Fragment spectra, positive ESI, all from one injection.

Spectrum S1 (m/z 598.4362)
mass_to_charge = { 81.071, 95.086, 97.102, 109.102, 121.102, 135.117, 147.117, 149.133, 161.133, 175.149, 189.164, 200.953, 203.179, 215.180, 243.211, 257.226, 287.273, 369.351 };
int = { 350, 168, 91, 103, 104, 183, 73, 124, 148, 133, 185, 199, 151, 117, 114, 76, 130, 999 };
Small ions: 161.133 C12H17+, 149.133 C11H17+, 147.117 C11H15+, 135.117 C10H15+, 121.102 C9H13+, 109.102 C8H13+, 97.102 C7H13+, 95.086 C7H11+, 81.071 C6H9+. RT = 607 s

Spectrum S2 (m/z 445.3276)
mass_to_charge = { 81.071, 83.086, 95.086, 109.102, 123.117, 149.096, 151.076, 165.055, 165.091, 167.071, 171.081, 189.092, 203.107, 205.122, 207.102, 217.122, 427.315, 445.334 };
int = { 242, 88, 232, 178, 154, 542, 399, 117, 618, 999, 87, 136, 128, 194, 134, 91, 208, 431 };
Small ions: 149.096 C10H13O+, 123.117 C9H15+, 109.102 C8H13+, 95.086 C7H11+, 83.086 C6H11+, 81.071 C6H9+. RT = 607 s

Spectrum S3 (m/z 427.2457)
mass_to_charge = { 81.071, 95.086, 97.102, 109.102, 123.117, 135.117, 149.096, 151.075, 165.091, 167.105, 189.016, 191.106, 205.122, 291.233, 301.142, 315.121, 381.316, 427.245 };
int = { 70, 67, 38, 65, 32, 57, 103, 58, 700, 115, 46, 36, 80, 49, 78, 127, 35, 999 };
Small ions: 149.096 C10H13O+, 135.117 C10H15+, 109.102 C8H13+, 97.102 C7H13+, 95.086 C7H11+, 81.071 C6H9+. RT = 622 s

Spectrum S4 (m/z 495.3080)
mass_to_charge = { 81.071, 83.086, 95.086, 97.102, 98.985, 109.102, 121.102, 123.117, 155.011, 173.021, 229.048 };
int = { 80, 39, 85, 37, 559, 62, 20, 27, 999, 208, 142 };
annotation = ["C6H9+", "", "C7H11+", "", "H4O4P+", "C8H13+", "", "", "C3H8O5P+", "C3H10O6P+", "C6H14O7P+"]
C24H48O8P+; most likely C24H47O8P as [M+H]+. No structure assigned. RT = 596 s

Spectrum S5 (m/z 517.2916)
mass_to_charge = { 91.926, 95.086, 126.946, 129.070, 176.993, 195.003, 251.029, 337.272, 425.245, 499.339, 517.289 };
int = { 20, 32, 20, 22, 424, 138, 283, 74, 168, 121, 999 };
Small ions: 129.070 C10H9+, 95.086 C7H11+. RT = 599 s

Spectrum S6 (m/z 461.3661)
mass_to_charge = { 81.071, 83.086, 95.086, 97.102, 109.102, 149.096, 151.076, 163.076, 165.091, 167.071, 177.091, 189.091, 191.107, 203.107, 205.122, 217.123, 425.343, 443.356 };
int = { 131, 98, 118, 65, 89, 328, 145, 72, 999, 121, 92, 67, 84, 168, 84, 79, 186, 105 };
Tentative formulas, best first: C26H53O4S+ (score 0.79, explains 90%). If right, neutral C26H52O4S, [M+H]+. Assuming C26H53O4S+: peaks explained: 443.356 C26H51O3S+, 165.091 C10H13O2+, 151.076 C9H11O2+, 149.096 C10H13O+, 109.102 C8H13+, 97.102 C7H13+, 95.086 C7H11+, 83.086 C6H11+, 81.071 C6H9+. Mass differences fit H2O to 443.356. RT = 595 s

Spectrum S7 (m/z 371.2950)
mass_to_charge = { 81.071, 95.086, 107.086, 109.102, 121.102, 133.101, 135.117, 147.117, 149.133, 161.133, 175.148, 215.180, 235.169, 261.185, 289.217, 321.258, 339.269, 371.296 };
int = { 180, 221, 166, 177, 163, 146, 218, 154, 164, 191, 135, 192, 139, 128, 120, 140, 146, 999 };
annotation = ["C6H9+", "C7H11+", "C8H11+", "C8H13+", "C9H13+", "C10H13+", "C10H15+", "C11H15+", "C11H17+", "C12H17+", "C13H19+", "C16H23+", "C15H23O2+", "C17H25O2+", "C19H29O2+ loss of C6H10", "C24H33+ loss of CH6O2", "C24H35O+ loss of CH4O", "C25H39O2+ precursor"]
[M+H-2H2O]+ of C25H42O4; probably Methyl Deoxycholate, COC(=O)CCC(C)C1CCC2C3CCC4CC(O)CCC4(C)C3CC(O)C12C or a near isomer. RT = 589 s.
Structure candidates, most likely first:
Methyl Deoxycholate, COC(=O)CCC(C)C1CCC2C3CCC4CC(O)CCC4(C)C3CC(O)C12C as [M+H-2H2O]+, p=0.24
COC(=O)CCC(C)C1CCC2C3C(O)CC4CC(O)CCC4(C)C3CCC12C as [M+H-2H2O]+, p=0.06
COC(=O)CCC(C)C1CCC2C3CCC4C=CCCC4(C)C3CC(O)C12C as [M+H-H2O]+, p=0.05
COC(=O)CCC(C)C1CCC2C3CCC4CC(O)CCC4(C)C3C(O)CC12C as [M+H-2H2O]+, p=0.05
CC(CCC(=O)O)C1(C)CCC2C3C(O)CC4CC(O)CCC4(C)C3CCC21C as [M+H-2H2O]+, p=0.03
something else, p=0.57

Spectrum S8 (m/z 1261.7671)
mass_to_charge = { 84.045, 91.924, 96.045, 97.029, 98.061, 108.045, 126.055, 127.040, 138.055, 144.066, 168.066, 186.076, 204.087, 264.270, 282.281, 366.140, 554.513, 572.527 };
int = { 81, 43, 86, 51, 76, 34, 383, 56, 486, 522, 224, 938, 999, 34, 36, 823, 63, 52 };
Small ions: 144.066 C6H10NO3+, 138.055 C7H8NO2+, 127.040 C6H7O3+, 126.055 C6H8NO2+, 98.061 C5H8NO+, 97.029 C5H5O2+, 96.045 C5H6NO+, 84.045 C4H6NO+. RT = 616 s

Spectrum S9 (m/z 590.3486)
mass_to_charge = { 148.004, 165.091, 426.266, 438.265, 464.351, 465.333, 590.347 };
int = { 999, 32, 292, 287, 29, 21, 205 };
annotation = ["", "", "C21H41NNaO4S+", "C22H41NNaO4S+", "", "", "C31H53NNaO6S+ precursor"]
C31H53NNaO6S+; most likely C31H53NO6S as [M+Na]+. No structure assigned. RT = 605 s.
Structure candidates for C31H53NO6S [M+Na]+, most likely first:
Cc1c(C)c2c(c(C)c1O)CCC(C)(CCCC(C)CCCC(C)CCCC(C)C(=O)NCCS(=O)(=O)O)O2 (in silico), p=0.15
something else, p=0.85

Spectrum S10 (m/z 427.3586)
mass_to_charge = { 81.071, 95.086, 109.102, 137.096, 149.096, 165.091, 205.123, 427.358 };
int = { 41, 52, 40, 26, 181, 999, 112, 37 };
annotation = ["C6H9+", "C7H11+", "", "", "C10H13O+", "C10H13O2+", "C13H17O2+", "C29H47O2+ precursor"]
C29H47O2+; most likely C29H46O2 as [M+H]+. No structure assigned. RT = 600 s.
Structure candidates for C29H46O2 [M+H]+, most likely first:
CC(C)=CCCC(C)=CCCC(C)CCCC1(C)CCc2c(C)c(O)c(C)c(C)c2O1, p=0.28
CC(C)=CCCC(C)=CCCC(C)=CCCC(C)CCc1c(C)c(O)c(C)c(C)c1O, p=0.06
something else, p=0.66

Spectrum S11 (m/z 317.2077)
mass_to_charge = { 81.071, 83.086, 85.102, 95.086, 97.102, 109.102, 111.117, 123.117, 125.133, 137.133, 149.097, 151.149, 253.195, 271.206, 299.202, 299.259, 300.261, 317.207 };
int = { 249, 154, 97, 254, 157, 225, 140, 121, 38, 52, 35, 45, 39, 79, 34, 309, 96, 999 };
annotation = ["C6H9+", "C6H11+", "C6H13+", "C7H11+", "C7H13+", "C8H13+", "C8H15+", "C9H15+", "C9H17+", "C10H17+", "C10H13O+", "C11H19+", "", "", "", "", "", "C15H29N2O5+ precursor"]
Best ion formula, uncertain: C15H29N2O5+. This spectrum alone may not be enough to confirm it. RT = 604 s.
Structure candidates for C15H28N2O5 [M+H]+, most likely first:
9-[[(1S)-5-amino-1-carboxypentyl]amino]-9-oxononanoic acid, NCCCCC(NC(=O)CCCCCCCC(=O)O)C(=O)O (in silico), p=0.08
9-[[(5S)-5-amino-5-carboxypentyl]amino]-9-oxononanoic acid, NC(CCCCNC(=O)CCCCCCCC(=O)O)C(=O)O, p=0.05
something else, p=0.87

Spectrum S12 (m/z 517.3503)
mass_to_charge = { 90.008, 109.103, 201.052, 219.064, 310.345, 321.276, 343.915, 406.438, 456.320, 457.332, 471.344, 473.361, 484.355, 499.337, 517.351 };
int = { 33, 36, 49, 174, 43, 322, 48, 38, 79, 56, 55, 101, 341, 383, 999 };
C29H50NaO6+; most likely C29H50O6 as [M+Na]+. No structure assigned. RT = 613 s

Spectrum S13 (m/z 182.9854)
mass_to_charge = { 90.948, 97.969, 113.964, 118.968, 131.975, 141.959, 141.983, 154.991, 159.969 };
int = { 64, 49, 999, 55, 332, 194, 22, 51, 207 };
Reads as inorganic or metal-containing ion. RT = 588 s

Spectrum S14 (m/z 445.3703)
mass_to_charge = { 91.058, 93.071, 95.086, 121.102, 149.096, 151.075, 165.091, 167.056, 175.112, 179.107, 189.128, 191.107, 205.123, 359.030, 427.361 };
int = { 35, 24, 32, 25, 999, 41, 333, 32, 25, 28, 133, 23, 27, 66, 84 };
annotation = ["", "", "", "", "C10H13O+", "C9H11O2+", "C10H13O2+", "", "", "", "C13H17O+", "", "", "", ""]
C29H49O3+; most likely C29H48O3 as [M+H]+. No structure assigned. RT = 619 s.
Structure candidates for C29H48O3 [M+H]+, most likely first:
Cc1c(C)c2c(c(C)c1O)CC(=O)C(C)(CCCC(C)CCCC(C)CCCC(C)C)O2, p=0.06
Cc1c(C)c2c(c(C)c1O)CCC(C)(CCCC(C)CCCC(C)CCCC(C)C=O)O2 (in silico), p=0.03
Cc1c(C)c2c(c(C)c1O)CCC(C)(C(=O)CCC(C)CCCC(C)CCCC(C)C)O2 (in silico), p=0.03
something else, p=0.88

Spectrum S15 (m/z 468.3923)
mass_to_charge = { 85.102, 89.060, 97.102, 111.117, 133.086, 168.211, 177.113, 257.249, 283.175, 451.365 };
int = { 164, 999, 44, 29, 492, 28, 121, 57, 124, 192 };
annotation = ["C6H13+", "", "C7H13+", "", "", "", "", "C16H33O2+", "C12H27O7+", "C24H51O7+ loss of NH3"]
C24H54NO7+; most likely C24H50O7 as [M+NH4]+. No structure assigned. Class: Organooxygen compounds. RT = 604 s.
Structure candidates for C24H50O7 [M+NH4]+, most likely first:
Hexaethylene glycol monododecyl ether, CCCCCCCCCCCCOCCOCCOCCOCCOCCOCCO, p=0.38
CCCCCCCCCCC(C)OCCOCCOCCOCCOCCOCCO (in silico), p=0.05
something else, p=0.57

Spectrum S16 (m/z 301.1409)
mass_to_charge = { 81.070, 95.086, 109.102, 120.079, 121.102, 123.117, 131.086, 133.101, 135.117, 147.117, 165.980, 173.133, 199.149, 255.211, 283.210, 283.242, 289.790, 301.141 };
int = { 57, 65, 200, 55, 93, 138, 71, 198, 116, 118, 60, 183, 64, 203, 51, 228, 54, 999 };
Small ions: 173.133 C13H17+, 147.117 C11H15+, 135.117 C10H15+, 133.101 C10H13+, 131.086 C10H11+, 123.117 C9H15+, 121.102 C9H13+, 109.102 C8H13+, 95.086 C7H11+, 81.070 C6H9+. RT = 591 s

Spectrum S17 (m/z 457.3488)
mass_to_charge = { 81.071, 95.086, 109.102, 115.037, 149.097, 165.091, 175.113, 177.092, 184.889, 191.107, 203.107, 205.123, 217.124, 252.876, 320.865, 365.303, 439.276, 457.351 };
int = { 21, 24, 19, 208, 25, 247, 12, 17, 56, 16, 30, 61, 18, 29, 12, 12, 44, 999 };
Small ions: 149.097 C10H13O+, 109.102 C8H13+, 95.086 C7H11+, 81.071 C6H9+. RT = 621 s

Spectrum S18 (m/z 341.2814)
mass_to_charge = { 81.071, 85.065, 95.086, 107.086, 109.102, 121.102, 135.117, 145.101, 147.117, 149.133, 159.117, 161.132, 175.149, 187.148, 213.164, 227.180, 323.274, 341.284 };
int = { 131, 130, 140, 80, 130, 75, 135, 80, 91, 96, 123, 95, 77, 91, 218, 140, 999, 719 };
annotation = ["C6H9+", "C5H9O+", "C7H11+", "C8H11+", "C8H13+", "C9H13+", "C10H15+", "C11H13+", "C11H15+", "C11H17+", "C12H15+", "C12H17+", "C13H19+", "C14H19+", "C16H21+", "C17H23+", "C24H35+ loss of H2O", "C24H37O+ precursor"]
Best ion formula, uncertain: C24H37O+. RT = 589 s

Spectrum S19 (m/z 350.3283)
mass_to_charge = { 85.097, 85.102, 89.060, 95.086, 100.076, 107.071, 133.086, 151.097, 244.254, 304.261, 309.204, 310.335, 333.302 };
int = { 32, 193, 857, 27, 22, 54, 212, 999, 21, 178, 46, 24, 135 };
annotation = ["", "C6H13+", "", "", "", "C4H11O3+", "", "C6H15O4+", "", "", "", "", "C19H41O4+ loss of NH3"]
Tentatively 2-[2-(2-tridecoxyethoxy)ethoxy]ethanol, CCCCCCCCCCCCCOCCOCCOCCO or a related isomer (C19H40O4, [M+NH4]+). RT = 611 s.
Structure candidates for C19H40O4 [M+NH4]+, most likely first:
2-[2-(2-tridecoxyethoxy)ethoxy]ethanol, CCCCCCCCCCCCCOCCOCCOCCO, p=0.55
something else, p=0.45

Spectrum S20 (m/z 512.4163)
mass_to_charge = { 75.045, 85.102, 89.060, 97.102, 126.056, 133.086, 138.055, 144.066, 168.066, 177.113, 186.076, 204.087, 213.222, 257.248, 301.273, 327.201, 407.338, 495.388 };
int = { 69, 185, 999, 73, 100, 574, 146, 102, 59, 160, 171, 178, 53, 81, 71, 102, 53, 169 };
annotation = ["C3H7O2+", "C6H13+", "C4H9O2+", "C7H13+", "", "C6H13O3+", "", "", "C8H10NO3+", "C8H17O4+", "C8H12NO4+", "C8H14NO5+", "C14H29O+", "C16H33O2+", "", "C14H31O8+", "C22H47O6+", ""]
Tentatively Dodecylheptaglycol, CCCCCCCCCCCCOCCOCCOCCOCCOCCOCCOCCO or a related isomer (C26H54O8, [M+NH4]+). Class: Organooxygen compounds. RT = 602 s.
Structure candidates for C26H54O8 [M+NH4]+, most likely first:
Dodecylheptaglycol, CCCCCCCCCCCCOCCOCCOCCOCCOCCOCCOCCO, p=0.67
something else, p=0.33

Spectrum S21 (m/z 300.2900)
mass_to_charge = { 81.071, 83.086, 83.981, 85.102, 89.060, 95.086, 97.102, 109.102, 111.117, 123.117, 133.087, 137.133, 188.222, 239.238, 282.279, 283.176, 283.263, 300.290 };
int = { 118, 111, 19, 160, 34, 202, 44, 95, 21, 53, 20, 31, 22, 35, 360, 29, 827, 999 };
annotation = ["C6H9+", "C6H11+", "", "C6H13+", "", "C7H11+", "C7H13+", "C8H13+", "", "C9H15+", "", "", "", "C16H31O+ loss of C2H7NO", "C18H36NO+ loss of H2O", "", "C18H35O2+ loss of NH3", "C18H38NO2+ precursor"]
[M+H]+ of C18H37NO2; probably Palmitoylethanolamide, CCCCCCCCCCCCCCCC(=O)NCCO or a near isomer. RT = 610 s.
Structure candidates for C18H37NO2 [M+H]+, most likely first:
Palmitoylethanolamide, CCCCCCCCCCCCCCCC(=O)NCCO, p=0.76
2-aminoethyl hexadecanoate, CCCCCCCCCCCCCCCC(=O)OCCN, p=0.04
something else, p=0.20

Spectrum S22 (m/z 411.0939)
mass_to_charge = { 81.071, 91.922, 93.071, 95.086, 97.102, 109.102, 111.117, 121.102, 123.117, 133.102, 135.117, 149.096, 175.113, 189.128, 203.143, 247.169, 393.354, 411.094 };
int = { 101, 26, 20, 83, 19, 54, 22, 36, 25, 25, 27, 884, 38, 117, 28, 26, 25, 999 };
Tentative formulas, best first: C18H19O11+ (score 0.42, explains 86%); C19H23O6S2+ (score 0.26, explains 86%). Small ions: 149.096 C10H13O+, 109.102 C8H13+, 95.086 C7H11+, 81.071 C6H9+. RT = 595 s

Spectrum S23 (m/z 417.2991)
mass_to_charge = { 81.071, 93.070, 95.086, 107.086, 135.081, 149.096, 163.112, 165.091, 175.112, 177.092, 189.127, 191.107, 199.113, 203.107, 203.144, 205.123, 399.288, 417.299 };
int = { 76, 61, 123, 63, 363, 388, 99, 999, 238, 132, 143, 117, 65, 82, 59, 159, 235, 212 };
annotation = ["C6H9+", "C7H9+", "C7H11+", "C8H11+", "C9H11O+", "C10H13O+", "C11H15O+", "C10H13O2+", "C12H15O+", "C11H13O2+", "C13H17O+", "C12H15O2+", "C14H15O+", "C13H15O2+", "C14H19O+", "C13H17O2+", "", "C26H41O4+ precursor"]
C26H41O4+; most likely C26H40O4 as [M+H]+. No structure assigned. Class: Prenol lipids. RT = 622 s.
Structure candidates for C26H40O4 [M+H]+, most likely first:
CC(=CCCCCC(C)C(=O)O)CCCC1(C)CCc2c(C)c(O)c(C)c(C)c2O1, p=0.08
CC(=CCCC(C)CCCC1(C)CCc2c(C)c(O)c(C)c(C)c2O1)CCC(=O)O (in silico), p=0.05
something else, p=0.87

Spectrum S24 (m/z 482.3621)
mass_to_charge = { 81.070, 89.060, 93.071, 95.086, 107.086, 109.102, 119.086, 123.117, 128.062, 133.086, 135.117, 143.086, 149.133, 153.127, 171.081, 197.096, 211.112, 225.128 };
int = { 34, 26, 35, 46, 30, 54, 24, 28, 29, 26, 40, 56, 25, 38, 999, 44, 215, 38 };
annotation = ["", "", "", "C7H11+", "", "C8H13+", "", "", "", "", "C10H15+", "C11H11+", "", "", "C12H11O+", "C14H13O+", "C15H15O+", ""]
Best ion formula, uncertain: C31H48NO3+. RT = 619 s

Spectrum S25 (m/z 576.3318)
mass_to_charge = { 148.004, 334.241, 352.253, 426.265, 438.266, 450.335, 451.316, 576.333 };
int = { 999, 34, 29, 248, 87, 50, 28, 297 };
annotation = ["", "", "", "C21H41NNaO4S+", "C22H41NNaO4S+", "C28H45NNaO2+", "", "C30H51NNaO6S+ precursor"]
C30H51NNaO6S+; most likely C30H51NO6S as [M+Na]+. No structure assigned. RT = 590 s.
Structure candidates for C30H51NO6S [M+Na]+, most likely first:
Cc1c(O)cc2c(c1C)OC(C)(CCCC(C)CCCC(C)CCCC(C)C(=O)NCCS(=O)(=O)O)CC2 (in silico), p=0.20
something else, p=0.80

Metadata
Sample origin: Mus musculus
Mass spectrometer: Q Exactive
Preparation in this study: Microflow LC on a Q Exactive.
Study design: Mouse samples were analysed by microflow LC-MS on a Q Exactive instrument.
Method: microflow LC, Q Exactive
Title: 07192021 samples QE data
Repository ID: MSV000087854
